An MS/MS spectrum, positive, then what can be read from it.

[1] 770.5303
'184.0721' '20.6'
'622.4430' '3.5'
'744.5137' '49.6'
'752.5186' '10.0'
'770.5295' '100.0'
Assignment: Probably PC 34:4;O, C42H76NO9P, as [M+H]+. Estimated probability 0.72. It comes off at 4.0 min.
Annotated peaks: m/z 770.5295 C42H77NO9P+ precursor | m/z 752.5186 C42H75NO8P+ (H2O lost) | m/z 744.5137 C40H75NO9P+ (C2H2 lost)

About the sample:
Organism or sample type: Homo sapiens
Study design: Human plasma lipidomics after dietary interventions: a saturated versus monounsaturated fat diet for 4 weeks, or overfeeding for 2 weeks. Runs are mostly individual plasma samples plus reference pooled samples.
Run details: material: plasma
Study: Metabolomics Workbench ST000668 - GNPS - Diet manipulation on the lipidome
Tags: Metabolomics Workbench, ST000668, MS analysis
